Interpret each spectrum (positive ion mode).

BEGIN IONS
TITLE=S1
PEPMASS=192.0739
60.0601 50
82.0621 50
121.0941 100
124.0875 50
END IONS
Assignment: The ion is C7H11N3NaO2+. Another ion of the same compound would help confirm this. Much of the strong signal is not assigned to this ion. RT = 359 s

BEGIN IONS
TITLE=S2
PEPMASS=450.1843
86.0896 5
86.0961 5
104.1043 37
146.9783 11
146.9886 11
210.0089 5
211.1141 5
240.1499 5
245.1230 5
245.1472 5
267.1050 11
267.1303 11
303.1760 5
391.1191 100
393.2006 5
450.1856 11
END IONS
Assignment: Best ion formula, uncertain: C17H34NNaO9P+. This scan alone may not settle the call. Much of the strong signal is not assigned to this ion. RT = 363 s

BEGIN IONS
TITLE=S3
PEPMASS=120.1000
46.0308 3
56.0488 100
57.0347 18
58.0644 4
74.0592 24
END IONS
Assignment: Low-mass fragments fit 74.0592 C3H8NO+. The spectrum may be mixed. RT = 358 s

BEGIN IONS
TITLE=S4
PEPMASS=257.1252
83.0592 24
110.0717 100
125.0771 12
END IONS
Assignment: Likely formula C10H16N4O4 ([M+H]+, ion C10H17N4O4+). This scan alone may not settle the call. Confidence 0.93. RT = 369 s.
Structure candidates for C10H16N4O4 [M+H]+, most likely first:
- Histidylthreonine, CC(O)C(NC(=O)C(N)Cc1c[nH]cn1)C(=O)O: 38%
- Thr-His, CC(O)C(N)C(=O)NC(Cc1cnc[nH]1)C(=O)O: 6%
- something else: 56%
Annotated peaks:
- 83.0592 C4H7N2+
- 110.0717 C5H8N3+

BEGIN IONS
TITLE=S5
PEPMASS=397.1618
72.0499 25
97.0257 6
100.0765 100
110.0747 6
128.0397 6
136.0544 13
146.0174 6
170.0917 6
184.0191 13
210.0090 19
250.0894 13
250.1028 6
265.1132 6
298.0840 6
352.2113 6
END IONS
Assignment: Likely CC(=O)NCCC[S+](C)CC1OC(n2cnc3c(N)ncnc32)C(O)C1O (C16H25N6O4S, [M]+). This scan alone may not settle the call. Confidence 0.71. RT = 363 s.
Structure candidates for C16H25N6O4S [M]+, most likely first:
- CC(=O)NCCC[S+](C)CC1OC(n2cnc3c(N)ncnc32)C(O)C1O: 71%
- something else: 29%
Annotated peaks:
- 100.0765 C5H10NO+ (piece *CCCNC(C)=O)
- 136.0544 C3H10N3OS+
- 170.0917 C7H12N3O2+
- 250.0894 C13H16NO2S+
- 298.0840 C12H16N3O4S+ (C4H9N3 lost)

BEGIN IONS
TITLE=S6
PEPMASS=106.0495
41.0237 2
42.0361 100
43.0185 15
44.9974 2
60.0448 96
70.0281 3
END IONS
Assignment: Likely SERINE, NC(CO)C(=O)O (C3H7NO3, [M+H]+). Confidence 0.78. RT = 368 s.
Structure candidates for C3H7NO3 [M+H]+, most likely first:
- SERINE, NC(CO)C(=O)O: 78%
- something else: 22%
Annotated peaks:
- 43.0185 C2H3O+ (CH5NO2 lost)
- 60.0448 C2H6NO+ (CH2O2 lost)

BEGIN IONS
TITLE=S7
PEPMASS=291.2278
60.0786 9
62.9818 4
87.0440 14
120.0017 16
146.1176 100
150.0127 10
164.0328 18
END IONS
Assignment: Possibly a dimer of the ion at 146.1176. Formula candidates: C14H31N2O4+, score 0.18. Low-mass fragments fit 87.0440 C4H7O2+. RT = 366 s

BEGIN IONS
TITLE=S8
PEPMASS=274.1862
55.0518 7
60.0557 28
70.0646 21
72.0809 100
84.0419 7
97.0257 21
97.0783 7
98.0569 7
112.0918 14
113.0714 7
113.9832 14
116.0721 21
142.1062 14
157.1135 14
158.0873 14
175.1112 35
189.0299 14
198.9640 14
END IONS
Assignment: Tentatively Valylarginine, CC(C)C(N)C(=O)NC(CCCNC(=N)N)C(=O)O or a related isomer (C11H23N5O3, [M+H]+). Likely class: Carboxylic acids and derivatives. Confidence 0.58. RT = 358 s.
Structure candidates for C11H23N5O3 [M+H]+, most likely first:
- Valylarginine, CC(C)C(N)C(=O)NC(CCCNC(=N)N)C(=O)O: 34%
- Arg-Val, CC(C)C(NC(=O)C(N)CCCNC(=N)N)C(=O)O: 5%
- something else: 61%
Annotated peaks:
- 70.0646 C4H8N+
- 72.0809 C4H10N+
- 113.0714 C5H9N2O+

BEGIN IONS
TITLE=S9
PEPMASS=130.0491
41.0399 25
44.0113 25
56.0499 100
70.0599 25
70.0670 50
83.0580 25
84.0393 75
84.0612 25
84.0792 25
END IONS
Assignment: Tentatively Pyroglutamic acid, O=C1CCC(C(=O)O)N1 (C5H7NO3, [M+H]+). Much of the strong signal is not assigned to this ion. RT = 363 s

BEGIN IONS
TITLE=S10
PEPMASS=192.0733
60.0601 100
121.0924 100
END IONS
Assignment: The ion is C7H11N3NaO2+. Another ion of the same compound would help confirm this. Much of the strong signal is not assigned to this ion. RT = 369 s

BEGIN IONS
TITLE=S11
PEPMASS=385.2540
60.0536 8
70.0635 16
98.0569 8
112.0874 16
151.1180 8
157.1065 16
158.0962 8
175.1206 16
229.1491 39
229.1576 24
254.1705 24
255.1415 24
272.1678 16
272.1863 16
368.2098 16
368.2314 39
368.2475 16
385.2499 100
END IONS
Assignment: Formula candidates: C20H37N2O3S+, score 0.10. Low-mass fragments fit 158.0962 C11H12N+. RT = 357 s

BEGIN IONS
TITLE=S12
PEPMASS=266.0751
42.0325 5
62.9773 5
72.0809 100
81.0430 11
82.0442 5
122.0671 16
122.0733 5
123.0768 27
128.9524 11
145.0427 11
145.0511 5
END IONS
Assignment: Likely formula C7H18NO6P ([M+Na]+, ion C7H18NNaO6P+). Another ion of the same compound would help confirm this. Confidence 0.83. RT = 358 s.
Annotated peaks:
- 42.0325 C2H4N+
- 72.0809 C4H10N+
- 123.0768 C6H12NaO+

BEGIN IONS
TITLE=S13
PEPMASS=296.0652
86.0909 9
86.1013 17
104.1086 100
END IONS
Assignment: The ion is C8H20KNO6P+. Another ion of the same compound would help confirm this. Much of the strong signal is not assigned to this ion. RT = 363 s

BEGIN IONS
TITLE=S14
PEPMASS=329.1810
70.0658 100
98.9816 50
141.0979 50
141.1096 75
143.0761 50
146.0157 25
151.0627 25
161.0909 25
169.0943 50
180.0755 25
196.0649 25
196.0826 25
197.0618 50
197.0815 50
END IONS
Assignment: Likely formula C14H24N4O5 ([M+H]+, ion C14H25N4O5+). Likely class: Polypeptides. This scan alone may not settle the call. Confidence 0.92. RT = 361 s.
Structure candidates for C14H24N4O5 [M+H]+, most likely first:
- CC(N)C(=O)N1CCCC1C(=O)NC(C)C(=O)NC(C)C(=O)O: 8%
- CC(NC(=O)C(C)NC(=O)C(C)NC(=O)C1CCCN1)C(=O)O: 6%
- something else: 86%
Annotated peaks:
- 70.0658 C4H8N+
- 161.0909 C6H13N2O3+
- 180.0755 C8H10N3O2+

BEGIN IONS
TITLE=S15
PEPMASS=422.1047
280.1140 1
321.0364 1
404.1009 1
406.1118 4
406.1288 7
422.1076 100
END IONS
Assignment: Best ion formula, uncertain: C14H25KNO11+. Another ion of the same compound would help confirm this. RT = 359 s

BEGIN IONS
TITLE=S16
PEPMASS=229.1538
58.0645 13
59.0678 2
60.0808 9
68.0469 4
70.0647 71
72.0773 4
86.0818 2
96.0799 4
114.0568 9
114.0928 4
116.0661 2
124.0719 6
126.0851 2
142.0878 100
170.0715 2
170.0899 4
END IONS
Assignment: The ion is C11H21N2O3+. This scan alone may not settle the call. RT = 357 s

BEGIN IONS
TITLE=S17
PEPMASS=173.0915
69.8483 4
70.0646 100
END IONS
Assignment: Likely formula C7H12N2O3 ([M+H]+, ion C7H13N2O3+). Likely class: Carboxylic acids and derivatives. This scan alone may not settle the call. Confidence 0.71. RT = 360 s.
Structure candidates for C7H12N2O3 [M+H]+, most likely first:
- Glycyl-L-proline, NCC(=O)N1CCCC1C(=O)O: 22%
- something else: 78%
Annotated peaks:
- 70.0646 C4H8N+

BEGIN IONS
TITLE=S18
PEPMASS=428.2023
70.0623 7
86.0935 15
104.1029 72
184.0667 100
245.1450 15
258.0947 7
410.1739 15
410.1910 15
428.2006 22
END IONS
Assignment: The ion is C17H35NO9P+. This scan alone may not settle the call. RT = 363 s

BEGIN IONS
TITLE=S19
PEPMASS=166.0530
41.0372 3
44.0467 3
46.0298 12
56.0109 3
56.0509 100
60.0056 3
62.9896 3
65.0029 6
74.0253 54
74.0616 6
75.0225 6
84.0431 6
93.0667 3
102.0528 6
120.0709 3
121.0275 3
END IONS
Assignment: The ion is C5H12NO3S+. Another ion of the same compound would help confirm this. RT = 362 s

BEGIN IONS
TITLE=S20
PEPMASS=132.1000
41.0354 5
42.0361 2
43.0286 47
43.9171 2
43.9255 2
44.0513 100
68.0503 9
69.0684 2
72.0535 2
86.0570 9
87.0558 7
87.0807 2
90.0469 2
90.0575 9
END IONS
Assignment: Low-mass fragments fit 87.0558 C3H7N2O+. The spectrum may be mixed. RT = 363 s

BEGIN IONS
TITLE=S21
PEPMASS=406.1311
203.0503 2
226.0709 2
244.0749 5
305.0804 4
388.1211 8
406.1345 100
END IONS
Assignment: The ion is C14H25NNaO11+. This scan alone may not settle the call. RT = 359 s

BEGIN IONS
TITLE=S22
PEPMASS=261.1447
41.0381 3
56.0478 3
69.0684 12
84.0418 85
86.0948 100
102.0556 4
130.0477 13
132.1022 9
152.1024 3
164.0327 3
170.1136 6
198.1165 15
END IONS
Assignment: The ion is C11H21N2O5+. This scan alone may not settle the call. Much of the strong signal is not assigned to this ion. RT = 362 s

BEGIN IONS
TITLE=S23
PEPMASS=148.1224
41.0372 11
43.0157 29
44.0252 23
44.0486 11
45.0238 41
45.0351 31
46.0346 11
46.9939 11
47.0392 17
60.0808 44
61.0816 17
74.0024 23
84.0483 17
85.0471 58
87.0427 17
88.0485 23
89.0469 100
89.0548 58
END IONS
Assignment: No annotation. The spectrum may be mixed. RT = 365 s

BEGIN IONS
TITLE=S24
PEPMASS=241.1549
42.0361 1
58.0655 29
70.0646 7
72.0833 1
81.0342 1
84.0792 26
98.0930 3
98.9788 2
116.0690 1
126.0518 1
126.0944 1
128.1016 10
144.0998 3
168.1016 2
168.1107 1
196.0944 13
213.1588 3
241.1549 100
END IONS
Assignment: Best ion formula, uncertain: C12H21N2O3+. The call may need more than this one scan. RT = 362 s

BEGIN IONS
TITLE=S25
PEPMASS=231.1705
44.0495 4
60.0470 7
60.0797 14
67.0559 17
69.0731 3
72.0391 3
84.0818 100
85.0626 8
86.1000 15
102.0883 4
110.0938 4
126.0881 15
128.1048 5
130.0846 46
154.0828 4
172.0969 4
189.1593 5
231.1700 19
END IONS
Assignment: Low-mass fragments fit 84.0818 C5H10N+, 60.0797 C3H10N+. Possible markers: 84.0818 (lysine or pipecolate immonium). RT = 362 s

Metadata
Species: Homo sapiens
Mass spectrometer: ABI Sciex 6600 TripleTOF
Run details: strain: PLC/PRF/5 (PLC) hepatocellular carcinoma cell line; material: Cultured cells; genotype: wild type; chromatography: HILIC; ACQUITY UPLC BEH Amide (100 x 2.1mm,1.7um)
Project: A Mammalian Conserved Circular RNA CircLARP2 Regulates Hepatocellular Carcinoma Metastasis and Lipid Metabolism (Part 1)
